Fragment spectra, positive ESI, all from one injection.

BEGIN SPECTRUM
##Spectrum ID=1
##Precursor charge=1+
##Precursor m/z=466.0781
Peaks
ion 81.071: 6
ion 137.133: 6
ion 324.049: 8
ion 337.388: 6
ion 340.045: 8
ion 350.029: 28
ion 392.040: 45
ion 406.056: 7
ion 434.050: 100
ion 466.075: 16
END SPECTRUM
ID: Neutral losses: CH4O to 434.050. Low-mass fragments fit 137.133 C10H17+, 81.071 C6H9+. Formula candidates: C23H16NO10+ (score 0.39, explains 83%). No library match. RT 5.4 min.

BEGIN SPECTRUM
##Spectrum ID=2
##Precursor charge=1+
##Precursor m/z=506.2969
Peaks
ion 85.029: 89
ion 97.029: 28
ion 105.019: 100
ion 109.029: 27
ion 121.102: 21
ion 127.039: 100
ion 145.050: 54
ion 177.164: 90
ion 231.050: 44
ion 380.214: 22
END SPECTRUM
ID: Tentative composition C24H44NO10+. RT 5.4 min.
Fragment ions: 231.050 C9H11O7+; 177.164 C13H21+; 145.050 C6H9O4+; 127.039 C6H7O3+; 121.102 C9H13+; 109.029 C6H5O2+; 105.019 C3H5O4+; 97.029 C5H5O2+; 85.029 C4H5O2+

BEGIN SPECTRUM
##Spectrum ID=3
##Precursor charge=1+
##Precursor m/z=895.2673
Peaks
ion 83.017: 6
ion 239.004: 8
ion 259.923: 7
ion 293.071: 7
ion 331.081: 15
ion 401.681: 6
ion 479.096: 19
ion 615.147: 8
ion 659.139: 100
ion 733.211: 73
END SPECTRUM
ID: Ion C44H47O20+, likely [M+H]+ of C44H46O20; structure open. This scan alone may not settle the call. RT 5.5 min.
Fragment ions: 733.211 C38H37O15+; 659.139 C34H27O14+; 615.147 C33H27O12+; 479.096 C25H19O10+; 331.081 C17H15O7+; 293.071 C7H17O12+; 239.004 C6H7O10+
Ranked candidates for C44H46O20 [M+H]+: Smilaside f, COc1cc(C=CC(=O)OCC2OC(COC(=O)C=Cc3ccc(O)cc3)(OC3OC(COC(C)=O)C(O)C(O)C3OC(C)=O)C(OC(=O)C=Cc3ccc(O)cc3)C2O)ccc1O: 0.14; COc1cc(C=CC(=O)OCC2OC(OC3(COC(C)=O)OC(COC(=O)C=Cc4ccc(O)cc4)C(O)C3OC(=O)C=Cc3ccc(O)cc3)C(OC(C)=O)C(O)C2O)ccc1O: 0.05; something else: 0.81

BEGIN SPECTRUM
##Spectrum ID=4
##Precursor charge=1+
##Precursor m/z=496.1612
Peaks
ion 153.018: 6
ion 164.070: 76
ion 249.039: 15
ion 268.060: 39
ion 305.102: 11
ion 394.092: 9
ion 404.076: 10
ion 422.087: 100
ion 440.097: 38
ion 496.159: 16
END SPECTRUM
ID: Neutral losses: C4H8 to 440.097. Formula candidates: C26H26NO9+ (score 0.88, explains 93%). Assuming C26H26NO9+: fragments: 440.097 C22H18NO9+, 422.087 C22H16NO8+, 394.092 C21H16NO7+, 305.102 C16H17O6+, 268.060 C15H10NO4+, 249.039 C12H9O6+, 164.070 C9H10NO2+, 153.018 C7H5O4+. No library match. RT 5.5 min.

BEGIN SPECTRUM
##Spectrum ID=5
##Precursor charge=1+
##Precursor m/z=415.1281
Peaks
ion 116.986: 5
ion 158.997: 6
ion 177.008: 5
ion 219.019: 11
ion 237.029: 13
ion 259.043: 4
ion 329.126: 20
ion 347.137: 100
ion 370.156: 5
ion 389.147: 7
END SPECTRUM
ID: Neutral losses: C3H2O3 to 329.126. Formula candidates: C16H23N4O7S+ (score 0.20, explains 76%). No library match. RT 5.8 min.

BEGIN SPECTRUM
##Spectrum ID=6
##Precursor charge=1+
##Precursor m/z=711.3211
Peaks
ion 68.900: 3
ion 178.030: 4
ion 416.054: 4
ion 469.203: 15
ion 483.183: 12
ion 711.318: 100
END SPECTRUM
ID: A weak lead: MGDG 24:5;O5, C33H52O15, [M+Na]+. This ion alone may not settle the call. RT 6.0 min.
Fragment ions: 711.318 precursor; 483.183 C21H32NaO11+; 469.203 C21H34NaO10+

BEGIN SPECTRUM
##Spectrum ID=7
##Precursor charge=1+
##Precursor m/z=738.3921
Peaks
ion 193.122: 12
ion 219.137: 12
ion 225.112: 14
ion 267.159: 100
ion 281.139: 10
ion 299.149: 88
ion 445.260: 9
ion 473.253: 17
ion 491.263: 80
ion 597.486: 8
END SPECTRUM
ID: Formula: undetermined. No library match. RT 6.0 min.

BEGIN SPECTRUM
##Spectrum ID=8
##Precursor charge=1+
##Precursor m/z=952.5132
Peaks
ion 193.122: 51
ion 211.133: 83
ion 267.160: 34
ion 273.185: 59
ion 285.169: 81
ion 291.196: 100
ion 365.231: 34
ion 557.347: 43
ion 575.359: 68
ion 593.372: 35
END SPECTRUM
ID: Tentative composition C45H78NO20+. Class: Steroids and steroid derivatives. RT 6.1 min.
Fragment ions: 593.372 C33H53O9+; 575.359 C33H51O8+; 365.231 C21H33O5+; 291.196 C18H27O3+; 285.169 C15H25O5+; 273.185 C18H25O2+; 267.160 C15H23O4+; 211.133 C12H19O3+; 193.122 C12H17O2+

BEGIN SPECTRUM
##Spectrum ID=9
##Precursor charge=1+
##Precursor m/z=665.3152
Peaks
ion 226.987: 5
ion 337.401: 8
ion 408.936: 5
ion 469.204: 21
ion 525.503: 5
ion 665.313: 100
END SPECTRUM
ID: The ion is C32H50NaO13+. This scan alone may not settle the call. RT 6.3 min.

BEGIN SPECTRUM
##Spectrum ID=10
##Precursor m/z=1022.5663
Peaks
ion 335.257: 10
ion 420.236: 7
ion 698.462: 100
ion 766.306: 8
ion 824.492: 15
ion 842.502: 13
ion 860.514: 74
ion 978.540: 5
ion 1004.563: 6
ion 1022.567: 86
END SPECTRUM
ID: Tentative composition C53H84NO18+. This ion alone may not settle the call. RT 7.2 min.
Fragment ions: 1022.567 precursor; 1004.563 C53H82NO17+; 978.540 C51H80NO17+; 860.514 C47H74NO13+; 698.462 C41H64NO8+; 335.257 C21H35O3+

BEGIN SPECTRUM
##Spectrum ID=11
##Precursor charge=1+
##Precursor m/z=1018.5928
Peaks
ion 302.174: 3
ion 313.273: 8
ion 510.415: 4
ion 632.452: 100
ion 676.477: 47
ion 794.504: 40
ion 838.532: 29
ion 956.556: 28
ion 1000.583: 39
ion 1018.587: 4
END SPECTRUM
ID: Neutral losses: H2O to 1000.583, C6H12O6 to 838.532. Formula: undetermined. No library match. RT 7.3 min.

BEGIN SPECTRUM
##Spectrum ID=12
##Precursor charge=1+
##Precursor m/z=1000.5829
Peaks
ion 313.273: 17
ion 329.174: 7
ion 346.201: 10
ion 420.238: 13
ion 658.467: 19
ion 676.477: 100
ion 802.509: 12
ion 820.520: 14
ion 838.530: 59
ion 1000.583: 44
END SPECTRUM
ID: Tentative composition C51H86NO18+. This ion alone may not settle the call. RT 7.4 min.
Fragment ions: 1000.583 precursor; 838.530 C45H76NO13+; 820.520 C45H74NO12+; 802.509 C45H72NO11+; 676.477 C39H66NO8+; 658.467 C39H64NO7+; 420.238 C23H34NO6+; 346.201 C20H28NO4+; 329.174 C20H25O4+; 313.273 C19H37O3+

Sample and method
Sample origin: Calathea
Mass spectrometer: Orbitrap Fusion
Study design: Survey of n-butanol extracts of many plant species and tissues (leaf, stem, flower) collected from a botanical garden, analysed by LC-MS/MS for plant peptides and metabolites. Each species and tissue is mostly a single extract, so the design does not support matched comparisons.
Setting: botanical garden, adult live plants
Material: leaf
Title: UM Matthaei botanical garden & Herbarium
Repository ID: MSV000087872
